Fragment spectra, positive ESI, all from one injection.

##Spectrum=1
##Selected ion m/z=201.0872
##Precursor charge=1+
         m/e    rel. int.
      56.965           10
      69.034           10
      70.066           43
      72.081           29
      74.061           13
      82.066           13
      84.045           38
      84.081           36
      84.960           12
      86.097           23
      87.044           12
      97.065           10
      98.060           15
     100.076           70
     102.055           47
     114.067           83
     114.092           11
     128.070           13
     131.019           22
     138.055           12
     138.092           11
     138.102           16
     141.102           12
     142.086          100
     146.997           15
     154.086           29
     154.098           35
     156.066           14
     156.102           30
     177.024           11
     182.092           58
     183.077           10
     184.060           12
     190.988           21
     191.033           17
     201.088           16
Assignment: Ion formula probably C8H13N2O4+. Estimated probability 0.80. RT = 0.3 min.
Assigned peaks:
  69.034 = C4H5O+
  70.066 = C4H8N+
  72.081 = C4H10N+
  74.061 = C3H8NO+
  82.066 = C5H8N+
  84.045 = C4H6NO+
  84.081 = C5H10N+
  86.097 = C5H12N+
  87.044 = C4H7O2+
  97.065 = C6H9O+
  98.060 = C5H8NO+
  100.076 = C5H10NO+
  102.055 = C4H8NO2+ (loss of C4H5NO2)
  114.092 = C6H12NO+ (loss of C2HNO3)
  128.070 = C6H10NO2+ (loss of C2H3NO2)
  138.055 = C7H8NO2+ (loss of CH5NO2)
  142.086 = C7H12NO2+ (loss of CHNO2)
  156.066 = C7H10NO3+ (loss of CH3NO)
  183.077 = C8H11N2O3+ (loss of H2O)
  184.060 = C8H10NO4+ (loss of NH3)
  201.088 = C8H13N2O4+ precursor

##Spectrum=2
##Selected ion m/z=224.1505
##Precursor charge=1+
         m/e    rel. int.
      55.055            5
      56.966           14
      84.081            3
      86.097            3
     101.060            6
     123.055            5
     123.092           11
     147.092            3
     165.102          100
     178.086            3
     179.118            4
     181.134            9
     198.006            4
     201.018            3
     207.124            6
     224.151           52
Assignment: Ion C10H18N5O+, likely [M+H]+ of C10H17N5O; structure open. Estimated probability 0.71. RT = 0.5 min.
Assigned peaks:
  55.055 = C4H7+
  123.055 = C6H7N2O+
  123.092 = C7H11N2+
  165.102 = C9H13N2O+ (loss of CH5N3)
  207.124 = C10H15N4O+ (loss of NH3)
  224.151 = C10H18N5O+ precursor

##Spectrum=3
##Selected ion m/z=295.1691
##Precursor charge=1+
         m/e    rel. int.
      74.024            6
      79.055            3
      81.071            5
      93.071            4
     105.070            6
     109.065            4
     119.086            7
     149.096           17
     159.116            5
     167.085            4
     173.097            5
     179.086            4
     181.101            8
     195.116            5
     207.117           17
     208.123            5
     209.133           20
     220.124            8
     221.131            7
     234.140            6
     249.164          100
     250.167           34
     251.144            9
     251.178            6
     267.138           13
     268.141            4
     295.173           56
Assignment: Precursor loses C2H4 to 267.138, CH2O2 to 249.164. Low-mass fragments fit 149.096 C10H13O+, 119.086 C9H11+, 105.070 C8H9+, 81.071 C6H9+, 74.024 C2H4NO2+. RT = 2.9 min

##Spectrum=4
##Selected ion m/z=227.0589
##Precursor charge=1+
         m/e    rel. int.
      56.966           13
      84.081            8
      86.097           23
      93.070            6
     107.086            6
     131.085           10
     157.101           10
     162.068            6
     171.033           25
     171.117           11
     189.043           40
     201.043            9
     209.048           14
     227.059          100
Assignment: Precursor loses H2O to 209.048. Low-mass fragments fit 107.086 C8H11+, 93.070 C7H9+, 84.081 C5H10N+. Often a marker: 84.081 (lysine or pipecolate immonium); isomers are possible. Candidate ion formulas, none certain: C10H12ClN2O2+ 0.30. RT = 3.2 min

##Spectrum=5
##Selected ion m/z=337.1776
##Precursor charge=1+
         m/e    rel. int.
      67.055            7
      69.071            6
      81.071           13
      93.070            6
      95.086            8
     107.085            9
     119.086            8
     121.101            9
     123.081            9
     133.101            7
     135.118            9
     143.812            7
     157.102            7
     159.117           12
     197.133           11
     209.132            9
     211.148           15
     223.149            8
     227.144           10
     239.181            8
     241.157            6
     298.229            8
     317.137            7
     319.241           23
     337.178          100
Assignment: Ion formula probably C20H26NaO3+. This scan alone may not settle the call. Estimated probability 0.83. RT = 4.6 min.
Possible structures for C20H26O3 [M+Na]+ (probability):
  26% 4-Oxoretinoic acid, CC(C=CC1=C(C)C(=O)CCC1(C)C)=CC=CC(C)=CC(=O)O
  74% something else
Assigned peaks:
  67.055 = C5H7+
  69.071 = C5H9+
  81.071 = C6H9+
  93.070 = C7H9+
  95.086 = C7H11+
  107.085 = C8H11+
  119.086 = C9H11+
  121.101 = C9H13+
  123.081 = C8H11O+
  133.101 = C10H13+
  135.118 = C10H15+
  157.102 = C12H13+
  159.117 = C12H15+
  197.133 = C15H17+
  209.132 = C16H17+
  211.148 = C16H19+
  223.149 = C17H19+
  227.144 = C16H19O+
  241.157 = C15H22NaO+ (loss of C5H4O2)
  337.178 = C20H26NaO3+ precursor

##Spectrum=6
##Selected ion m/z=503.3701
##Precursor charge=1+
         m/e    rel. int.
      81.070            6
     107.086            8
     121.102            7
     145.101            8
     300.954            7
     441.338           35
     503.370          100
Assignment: Low-mass fragments fit 145.101 C11H13+, 121.102 C9H13+, 107.086 C8H11+, 81.070 C6H9+. Candidate ion formulas, none certain: C29H52NaO5+ 0.12. RT = 5.1 min

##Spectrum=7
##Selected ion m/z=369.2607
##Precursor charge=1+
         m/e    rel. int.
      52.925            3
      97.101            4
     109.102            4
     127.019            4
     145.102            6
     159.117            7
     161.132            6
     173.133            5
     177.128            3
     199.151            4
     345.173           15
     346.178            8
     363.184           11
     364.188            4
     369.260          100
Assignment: Low-mass fragments fit 173.133 C13H17+, 159.117 C12H15+, 145.102 C11H13+, 109.102 C8H13+, 97.101 C7H13+. RT = 5.3 min

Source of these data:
Sample origin: Rattus norvegicus
Instrument: Q Exactive
Sample metadata: time: time point 2; material: feces; latitude and longitude as deposited: 42.06 N, 87.67 W; strain: Sprague Dawley; treatment: control diet; extract: methanol-water methanol-water (1:1); method: C18 reverse phase, positive mode, Q Exactive
Project: ONR Primary - Stool and Plasma
